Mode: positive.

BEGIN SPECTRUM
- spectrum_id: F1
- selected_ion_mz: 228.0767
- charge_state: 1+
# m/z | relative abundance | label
97.0288 | 1 | 
100.1125 | 3 | 
101.1158 | 3 | 
138.0912 | 2 | 
140.0494 | 1 | 
140.0705 | 2 | 
147.0804 | 2 | 
155.0603 | 4 | C10H7N2+
156.0681 | 5 | 
157.0760 | 11 | C10H9N2+
167.0603 | 9 | C11H7N2+
170.0710 | 4 | C10H8N3+
175.0754 | 3 | 
182.0831 | 2 | 
184.0870 | 71 | C11H10N3+
185.0709 | 11 | C11H9N2O+
193.0688 | 3 | 
193.0861 | 2 | 
210.0778 | 3 | 
210.1121 | 8 | 
210.1678 | 2 | 
211.0968 | 2 | 
228.0768 | 100 | C12H10N3O2+ (precursor)
END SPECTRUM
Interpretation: Likely formula C12H9N3O2 ([M+H]+, ion C12H10N3O2+). tR 178 s.

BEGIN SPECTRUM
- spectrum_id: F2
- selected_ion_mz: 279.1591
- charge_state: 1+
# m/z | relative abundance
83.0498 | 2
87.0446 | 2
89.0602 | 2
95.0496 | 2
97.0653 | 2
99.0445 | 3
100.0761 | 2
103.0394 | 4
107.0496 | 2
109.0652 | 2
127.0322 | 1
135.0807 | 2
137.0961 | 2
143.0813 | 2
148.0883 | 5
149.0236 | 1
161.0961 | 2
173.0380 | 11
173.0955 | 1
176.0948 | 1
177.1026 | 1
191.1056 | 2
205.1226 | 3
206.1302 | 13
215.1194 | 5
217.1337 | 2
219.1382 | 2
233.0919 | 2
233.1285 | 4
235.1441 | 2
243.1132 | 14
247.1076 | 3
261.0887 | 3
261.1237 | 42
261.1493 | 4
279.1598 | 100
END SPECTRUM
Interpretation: Tentative composition C16H23O4+. tR 179 s.

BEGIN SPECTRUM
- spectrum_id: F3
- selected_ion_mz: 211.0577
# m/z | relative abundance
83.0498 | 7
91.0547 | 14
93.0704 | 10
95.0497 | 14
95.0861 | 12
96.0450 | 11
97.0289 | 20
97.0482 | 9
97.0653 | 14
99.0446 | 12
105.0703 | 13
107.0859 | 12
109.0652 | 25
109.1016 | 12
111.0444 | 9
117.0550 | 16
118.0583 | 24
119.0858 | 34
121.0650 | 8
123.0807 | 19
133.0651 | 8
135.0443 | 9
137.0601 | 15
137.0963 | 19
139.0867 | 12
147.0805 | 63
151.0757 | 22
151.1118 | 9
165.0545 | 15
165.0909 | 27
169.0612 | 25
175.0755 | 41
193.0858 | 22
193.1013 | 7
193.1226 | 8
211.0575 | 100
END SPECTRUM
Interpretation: Ion formula C8H12NaO5+; adduct and structure open. Another ion of the same compound would help confirm this. tR 168 s.

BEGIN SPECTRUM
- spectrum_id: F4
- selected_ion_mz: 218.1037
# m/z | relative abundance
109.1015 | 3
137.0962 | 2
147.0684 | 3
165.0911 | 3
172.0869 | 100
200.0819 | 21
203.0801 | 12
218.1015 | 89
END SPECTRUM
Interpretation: Low-mass fragments fit 172.0869 C10H10N3+. Formula candidates: C10H12N5O+ (score 0.90, explains 60%). tR 169 s.

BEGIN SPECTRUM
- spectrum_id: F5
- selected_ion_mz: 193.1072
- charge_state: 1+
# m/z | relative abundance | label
77.0240 | 8 | C2H5O3+
81.0453 | 4 | 
103.0757 | 3 | 
107.0859 | 2 | 
117.0549 | 100 | C5H9O3+
119.0857 | 4 | 
122.0714 | 2 | 
135.0652 | 4 | 
140.0818 | 10 | 
147.0805 | 5 | 
151.0752 | 2 | 
166.0611 | 22 | 
168.0767 | 2 | 
175.0749 | 3 | 
END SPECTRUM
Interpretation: Likely formula C8H16O5 ([M+H]+, ion C8H17O5+). tR 170 s.

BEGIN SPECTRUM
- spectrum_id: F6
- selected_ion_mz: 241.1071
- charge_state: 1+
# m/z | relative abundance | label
83.0497 | 6 | C5H7O+
93.0704 | 6 | C7H9+
95.0497 | 10 | C6H7O+
97.0653 | 5 | C6H9O+
99.0446 | 11 | C5H7O2+
107.0860 | 15 | C8H11+
109.0652 | 6 | C7H9O+
111.0444 | 6 | C6H7O2+
117.0550 | 11 | C5H9O3+
118.0582 | 12 | 
121.0651 | 7 | C8H9O+
121.1014 | 6 | 
123.0807 | 12 | 
124.0759 | 7 | 
125.0600 | 7 | C7H9O2+
135.0806 | 18 | 
137.0962 | 8 | C9H13O+
139.0757 | 8 | C8H11O2+
149.0600 | 6 | C9H9O2+
149.0963 | 10 | 
153.0911 | 26 | C9H13O2+
159.0806 | 8 | C11H11O+
163.0754 | 100 | C10H11O2+
163.1115 | 8 | C11H15O+
165.0907 | 7 | C10H13O2+
167.0702 | 8 | C9H11O3+
177.0908 | 20 | C11H13O2+
181.0859 | 96 | C10H13O3+
195.1007 | 17 | C11H15O3+
195.1496 | 19 | 
196.0970 | 8 | 
199.1080 | 6 | 
205.0853 | 19 | C12H13O3+
205.1213 | 5 | 
223.0941 | 16 | 
241.1067 | 60 | C12H17O5+ (precursor)
END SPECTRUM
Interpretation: Likely formula C12H16O5 ([M+H]+, ion C12H17O5+). tR 170 s.

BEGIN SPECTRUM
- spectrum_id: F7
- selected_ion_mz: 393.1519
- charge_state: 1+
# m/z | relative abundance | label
124.0759 | 2 | 
166.0726 | 3 | 
204.0880 | 14 | C9H10N5O+
216.0881 | 94 | C10H10N5O+
230.1035 | 5 | C11H12N5O+
240.0879 | 18 | C12H10N5O+
242.1035 | 18 | C12H12N5O+
244.0827 | 3 | 
257.1145 | 6 | C12H13N6O+
258.0984 | 7 | C12H12N5O2+
260.1143 | 5 | C12H14N5O2+
268.0827 | 3 | 
286.0934 | 100 | C13H12N5O3+
297.0505 | 3 | 
315.0630 | 3 | 
315.1201 | 9 | C14H15N6O3+
317.1361 | 3 | 
343.1152 | 13 | C15H15N6O4+
361.1263 | 6 | C15H17N6O5+
375.1538 | 3 | 
393.1538 | 42 | C16H21N6O6+ (precursor)
END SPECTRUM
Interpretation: Tentative composition C16H21N6O6+. tR 179 s.
Chance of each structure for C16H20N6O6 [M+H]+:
COC(=O)NC(C(=O)OC)C(O)Cc1c(C)nc2n(C)c3nc[nH]c3c(=O)n12, p=0.25
COC(Cc1c(C)nc2n(C)c3nc[nH]c3c(=O)n12)C(NC(=O)CO)C(=O)O (in silico), p=0.03
none of these, p=0.72

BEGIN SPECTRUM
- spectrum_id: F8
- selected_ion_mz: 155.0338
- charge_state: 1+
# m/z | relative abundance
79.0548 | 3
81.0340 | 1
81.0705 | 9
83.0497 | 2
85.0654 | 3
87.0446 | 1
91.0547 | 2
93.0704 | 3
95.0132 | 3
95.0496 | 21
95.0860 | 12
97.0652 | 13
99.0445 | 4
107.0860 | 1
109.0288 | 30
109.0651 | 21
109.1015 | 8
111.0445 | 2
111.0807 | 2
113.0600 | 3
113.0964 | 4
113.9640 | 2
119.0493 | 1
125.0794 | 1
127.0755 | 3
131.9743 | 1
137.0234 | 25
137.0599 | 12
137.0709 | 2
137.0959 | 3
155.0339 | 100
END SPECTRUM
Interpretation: Likely formula C7H6O4 ([M+H]+, ion C7H7O4+). tR 178 s.

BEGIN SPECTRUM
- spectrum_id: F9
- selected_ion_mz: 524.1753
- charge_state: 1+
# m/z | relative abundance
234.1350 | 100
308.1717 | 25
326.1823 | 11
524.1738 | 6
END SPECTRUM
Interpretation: No annotation. tR 166 s.

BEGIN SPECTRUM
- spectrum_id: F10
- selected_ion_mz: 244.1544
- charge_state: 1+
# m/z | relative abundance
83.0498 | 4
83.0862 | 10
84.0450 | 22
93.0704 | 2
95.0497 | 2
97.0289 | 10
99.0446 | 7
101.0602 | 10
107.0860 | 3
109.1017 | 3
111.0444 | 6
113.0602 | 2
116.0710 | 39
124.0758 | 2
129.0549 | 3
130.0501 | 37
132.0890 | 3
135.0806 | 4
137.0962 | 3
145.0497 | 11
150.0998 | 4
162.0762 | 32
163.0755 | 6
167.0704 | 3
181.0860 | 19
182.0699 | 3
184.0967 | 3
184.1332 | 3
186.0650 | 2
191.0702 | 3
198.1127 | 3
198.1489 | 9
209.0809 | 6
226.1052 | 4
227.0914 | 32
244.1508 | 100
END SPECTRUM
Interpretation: Mass differences fit CH2O2 to 198.1489. Low-mass fragments fit 162.0762 C6H12NO4+, 145.0497 C6H9O4+, 137.0962 C9H13O+, 130.0501 C5H8NO3+, 129.0549 C6H9O3+, 124.0758 C7H10NO+, 116.0710 C5H10NO2+, 113.0602 C6H9O2+, 111.0444 C6H7O2+, 109.1017 C8H13+, 107.0860 C8H11+, 101.0602 C5H9O2+, 93.0704 C7H9+. tR 180 s.

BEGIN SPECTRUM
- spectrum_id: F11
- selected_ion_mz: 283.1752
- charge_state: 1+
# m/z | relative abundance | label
87.0446 | 2 | 
89.0603 | 100 | C4H9O2+ from *CCOCCO
102.0554 | 6 | 
133.0861 | 47 | 
163.1117 | 3 | 
164.0706 | 6 | 
177.1124 | 9 | C8H17O4+ from *CCOCCOCCOCCO
195.1240 | 2 | 
209.0807 | 4 | 
218.8302 | 9 | 
223.1328 | 2 | 
239.1492 | 2 | 
251.1503 | 6 | 
265.1193 | 8 | 
283.1724 | 14 | C12H27O7+ (precursor)
END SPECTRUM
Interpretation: Likely Hexaethylene glycol, OCCOCCOCCOCCOCCOCCO (C12H26O7, [M+H]+). Class: Organooxygen compounds. tR 171 s.
Chance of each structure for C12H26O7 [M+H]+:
Hexaethylene glycol, OCCOCCOCCOCCOCCOCCO, p=0.81
none of these, p=0.19

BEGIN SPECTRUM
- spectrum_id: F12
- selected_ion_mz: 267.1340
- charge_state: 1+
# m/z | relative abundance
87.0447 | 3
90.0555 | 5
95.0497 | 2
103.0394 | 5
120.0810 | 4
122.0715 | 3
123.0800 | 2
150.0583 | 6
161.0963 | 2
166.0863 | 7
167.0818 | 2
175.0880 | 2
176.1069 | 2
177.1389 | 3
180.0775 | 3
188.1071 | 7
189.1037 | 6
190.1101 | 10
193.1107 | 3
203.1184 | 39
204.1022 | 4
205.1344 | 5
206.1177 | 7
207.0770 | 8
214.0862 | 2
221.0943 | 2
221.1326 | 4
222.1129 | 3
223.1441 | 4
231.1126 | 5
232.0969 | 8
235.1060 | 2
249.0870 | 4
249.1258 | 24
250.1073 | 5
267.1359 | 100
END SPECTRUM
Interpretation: Mass differences fit NH3 to 250.1073, H2O + NH3 to 232.0969, 2 H2O to 231.1126, CH2O2 + H2O to 203.1184. Low-mass fragments fit 166.0863 C9H12NO2+, 122.0715 C6H8N3+, 120.0810 C8H10N+, 103.0394 C4H7O3+. tR 166 s.

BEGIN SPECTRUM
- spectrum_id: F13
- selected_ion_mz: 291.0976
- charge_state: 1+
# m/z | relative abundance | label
102.0554 | 2 | 
189.0661 | 5 | C10H9N2O2+
207.0765 | 11 | C10H11N2O3+
213.0659 | 5 | C12H9N2O2+
226.1101 | 6 | 
227.0817 | 15 | C13H11N2O2+
227.1172 | 5 | 
231.0767 | 3 | 
240.1257 | 7 | 
245.0921 | 12 | C13H13N2O3+
245.1286 | 5 | 
249.0870 | 8 | C12H13N2O4+
255.0765 | 19 | C14H11N2O3+
255.1491 | 16 | 
273.0869 | 79 | C14H13N2O4+
273.1228 | 31 | 
273.1593 | 19 | 
291.0975 | 100 | C14H15N2O5+ (precursor)
END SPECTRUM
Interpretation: Likely formula C14H14N2O5 ([M+H]+, ion C14H15N2O5+). tR 167 s.

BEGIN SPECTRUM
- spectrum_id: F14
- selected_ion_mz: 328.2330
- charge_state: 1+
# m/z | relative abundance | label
89.0603 | 71 | C4H9O2+
133.0861 | 60 | 
177.1122 | 23 | C8H17O4+
194.1037 | 3 | 
195.1232 | 5 | C8H19O5+
236.1139 | 5 | 
239.1490 | 5 | C10H23O6+
283.1751 | 100 | C12H27O7+
296.1354 | 4 | 
328.2376 | 5 | 
END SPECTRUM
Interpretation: Tentatively CCOCCOCCOCCOCCOCCOCCO (C14H30O7, [M+NH4]+). Class: Organooxygen compounds. tR 174 s.
Chance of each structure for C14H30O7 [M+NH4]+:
CCOCCOCCOCCOCCOCCOCCO, p=0.63
none of these, p=0.37

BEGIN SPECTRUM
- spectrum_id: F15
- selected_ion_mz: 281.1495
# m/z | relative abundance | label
95.0497 | 1 | C6H7O+
99.0444 | 1 | C5H7O2+
109.0652 | 1 | 
123.0802 | 1 | 
147.0691 | 2 | 
147.0916 | 28 | C9H11N2+
149.1075 | 1 | 
161.0960 | 1 | C11H13O+
163.0867 | 1 | 
165.1024 | 3 | C9H13N2O+
166.1101 | 6 | C9H14N2O+•
167.1179 | 5 | C9H15N2O+
175.0742 | 1 | 
179.0826 | 2 | 
181.0975 | 3 | C9H13N2O2+
191.1190 | 1 | 
193.0989 | 1 | 
203.0818 | 2 | C11H11N2O2+
203.1066 | 1 | 
209.1286 | 2 | C11H17N2O2+
217.1025 | 1 | 
218.1176 | 1 | C13H16NO2+
219.1147 | 1 | 
225.0880 | 3 | C10H13N2O4+
231.0765 | 6 | 
235.1085 | 2 | C12H15N2O3+
237.1234 | 6 | C12H17N2O3+
245.0936 | 2 | 
245.1259 | 1 | 
246.1126 | 1 | 
249.0872 | 2 | 
249.1235 | 1 | C13H17N2O3+
263.1025 | 6 | 
263.1352 | 6 | 
264.1230 | 2 | C14H18NO4+
281.1491 | 100 | C14H21N2O4+ (precursor)
END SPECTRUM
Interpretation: Tentative composition C14H21N2O4+. tR 178 s.
Chance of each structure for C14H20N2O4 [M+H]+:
CC1(C)CC2(Cc3cn(CCC(=O)O)nc31)OCCO2, p=0.20
none of these, p=0.80

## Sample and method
Organism listed for the study: Bacillariophyta
Mass spectrometer: Q Exactive
Preparation in this study: Culture extracts concentrated by PPL solid-phase extraction; analysed on a Q Exactive LC-MS.
Extract: PPL solid-phase extraction
Data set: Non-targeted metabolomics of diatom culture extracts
Keywords: Diatom, Exometabolome, Environmental Metabolomics
MassIVE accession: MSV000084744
